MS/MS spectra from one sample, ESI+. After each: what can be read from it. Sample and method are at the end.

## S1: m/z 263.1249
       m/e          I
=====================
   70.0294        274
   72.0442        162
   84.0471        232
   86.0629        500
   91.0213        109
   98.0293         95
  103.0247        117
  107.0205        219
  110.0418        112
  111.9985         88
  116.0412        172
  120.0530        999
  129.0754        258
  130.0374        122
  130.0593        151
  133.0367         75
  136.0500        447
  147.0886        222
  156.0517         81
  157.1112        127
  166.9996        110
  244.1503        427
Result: Fragments with one fitting formula: 136.0500 C6H6N3O+, 72.0442 C3H6NO+. Retention 2.1 min.

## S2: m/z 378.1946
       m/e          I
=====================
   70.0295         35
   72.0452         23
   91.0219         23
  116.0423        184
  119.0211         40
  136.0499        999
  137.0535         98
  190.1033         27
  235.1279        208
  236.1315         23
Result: Reads as magnesium adduct ion (MgC11H31N4O7Na+). Estimated probability 0.76. Retention 2.0 min.

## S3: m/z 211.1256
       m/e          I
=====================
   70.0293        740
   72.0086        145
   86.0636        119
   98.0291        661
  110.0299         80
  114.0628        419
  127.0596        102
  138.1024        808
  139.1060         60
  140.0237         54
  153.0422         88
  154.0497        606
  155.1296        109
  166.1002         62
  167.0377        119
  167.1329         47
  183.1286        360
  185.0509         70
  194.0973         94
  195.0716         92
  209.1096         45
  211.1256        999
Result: No annotation. Retention 2.8 min.

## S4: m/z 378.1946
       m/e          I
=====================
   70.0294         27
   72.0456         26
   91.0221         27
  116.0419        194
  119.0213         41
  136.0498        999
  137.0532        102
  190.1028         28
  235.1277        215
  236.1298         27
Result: Reads as magnesium adduct ion (MgC11H31N4O7Na+). Estimated probability 0.76. Retention 2.0 min.

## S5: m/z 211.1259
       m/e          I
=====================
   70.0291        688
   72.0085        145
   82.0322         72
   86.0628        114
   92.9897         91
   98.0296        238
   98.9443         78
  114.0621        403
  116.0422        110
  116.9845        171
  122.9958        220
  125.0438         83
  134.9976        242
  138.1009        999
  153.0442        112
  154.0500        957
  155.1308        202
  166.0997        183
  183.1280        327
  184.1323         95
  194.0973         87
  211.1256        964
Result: No annotation. Retention 2.1 min.

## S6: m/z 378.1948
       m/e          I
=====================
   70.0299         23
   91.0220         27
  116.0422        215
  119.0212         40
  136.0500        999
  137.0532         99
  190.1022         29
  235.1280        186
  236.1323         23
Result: Reads as magnesium adduct ion (MgC11H31N4O7Na+). Estimated probability 0.76. Retention 2.0 min.

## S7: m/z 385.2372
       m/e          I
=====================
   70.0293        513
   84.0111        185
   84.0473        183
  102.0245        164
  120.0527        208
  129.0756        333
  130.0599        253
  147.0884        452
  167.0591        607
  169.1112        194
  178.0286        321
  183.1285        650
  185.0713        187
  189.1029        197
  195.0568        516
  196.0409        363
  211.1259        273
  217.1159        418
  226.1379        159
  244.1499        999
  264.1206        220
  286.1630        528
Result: Fragments with one fitting formula: 70.0293 C3H4NO+. Retention 2.3 min.

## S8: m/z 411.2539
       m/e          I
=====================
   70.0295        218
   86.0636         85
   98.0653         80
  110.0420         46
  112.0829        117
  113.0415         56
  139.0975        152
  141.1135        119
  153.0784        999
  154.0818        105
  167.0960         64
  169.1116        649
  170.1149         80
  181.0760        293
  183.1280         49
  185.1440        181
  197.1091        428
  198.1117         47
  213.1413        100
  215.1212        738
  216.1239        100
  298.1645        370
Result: Fragments with one fitting formula: 141.1135 C6H13N4+, 139.0975 C6H11N4+. Retention 2.8 min.

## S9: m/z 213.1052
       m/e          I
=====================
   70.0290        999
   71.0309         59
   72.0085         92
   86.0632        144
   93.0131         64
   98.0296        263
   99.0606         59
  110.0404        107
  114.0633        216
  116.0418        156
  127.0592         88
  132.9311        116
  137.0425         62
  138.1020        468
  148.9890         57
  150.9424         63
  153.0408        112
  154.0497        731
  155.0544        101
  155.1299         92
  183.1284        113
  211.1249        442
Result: Fragments with one fitting formula: 70.0290 C3H4NO+. Retention 2.2 min.

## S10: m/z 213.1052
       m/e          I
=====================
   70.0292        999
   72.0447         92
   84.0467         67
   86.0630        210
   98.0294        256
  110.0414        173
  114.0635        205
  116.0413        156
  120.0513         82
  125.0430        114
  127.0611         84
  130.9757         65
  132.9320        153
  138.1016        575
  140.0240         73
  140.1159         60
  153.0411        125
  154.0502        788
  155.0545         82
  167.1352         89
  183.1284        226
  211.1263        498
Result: Fragments with one fitting formula: 72.0447 C3H6NO+, 70.0292 C3H4NO+. Retention 2.2 min.

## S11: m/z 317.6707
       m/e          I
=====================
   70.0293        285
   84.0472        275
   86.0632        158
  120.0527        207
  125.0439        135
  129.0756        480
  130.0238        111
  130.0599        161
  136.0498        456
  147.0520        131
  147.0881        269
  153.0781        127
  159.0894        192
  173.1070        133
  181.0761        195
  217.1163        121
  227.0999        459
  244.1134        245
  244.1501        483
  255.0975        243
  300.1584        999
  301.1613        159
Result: Fragments with one fitting formula: 70.0293 C3H4NO+. Retention 2.3 min.

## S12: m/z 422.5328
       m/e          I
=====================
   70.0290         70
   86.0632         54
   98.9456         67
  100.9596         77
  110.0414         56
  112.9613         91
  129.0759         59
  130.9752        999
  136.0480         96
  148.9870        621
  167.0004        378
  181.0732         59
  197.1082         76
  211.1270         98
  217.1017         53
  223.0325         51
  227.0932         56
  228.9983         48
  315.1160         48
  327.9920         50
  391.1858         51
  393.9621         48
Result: Reads as inorganic or metal-containing ion. Estimated probability 0.80. Retention 2.0 min.

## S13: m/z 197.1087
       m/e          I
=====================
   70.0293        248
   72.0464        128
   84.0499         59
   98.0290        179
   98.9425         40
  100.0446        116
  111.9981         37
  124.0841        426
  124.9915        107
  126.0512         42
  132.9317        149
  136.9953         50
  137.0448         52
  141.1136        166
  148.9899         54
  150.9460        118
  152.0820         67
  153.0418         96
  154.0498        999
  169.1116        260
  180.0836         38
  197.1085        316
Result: No confident match or formula. Retention 2.1 min.

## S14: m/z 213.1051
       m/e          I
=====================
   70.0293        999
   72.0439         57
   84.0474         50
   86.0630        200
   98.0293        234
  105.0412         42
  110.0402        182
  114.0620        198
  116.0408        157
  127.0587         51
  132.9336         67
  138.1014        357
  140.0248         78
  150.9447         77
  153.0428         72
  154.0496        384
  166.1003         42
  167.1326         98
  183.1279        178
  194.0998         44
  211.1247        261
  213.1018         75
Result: Fragments with one fitting formula: 72.0439 C3H6NO+, 70.0293 C3H4NO+. Retention 2.2 min.

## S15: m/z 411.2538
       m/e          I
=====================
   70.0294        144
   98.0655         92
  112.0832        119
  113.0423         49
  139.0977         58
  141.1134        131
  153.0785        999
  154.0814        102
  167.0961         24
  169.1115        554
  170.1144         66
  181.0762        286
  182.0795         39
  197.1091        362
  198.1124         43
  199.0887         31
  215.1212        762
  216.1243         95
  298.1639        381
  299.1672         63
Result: Fragments with one fitting formula: 141.1134 C6H13N4+, 139.0977 C6H11N4+. Retention 2.7 min.

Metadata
Species named by the depositors: Skin microbe isolates
MS platform: impact HD
Preparation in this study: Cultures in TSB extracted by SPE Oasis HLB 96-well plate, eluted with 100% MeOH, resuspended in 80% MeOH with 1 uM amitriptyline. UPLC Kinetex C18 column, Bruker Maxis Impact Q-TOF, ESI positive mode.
Material: culture extract of skin isolate
Setting: human skin isolate
Medium: TSB
Extract: SPE HLB, 100% MeOH elution
Data set: Human Skin Microbiome Isolates
MassIVE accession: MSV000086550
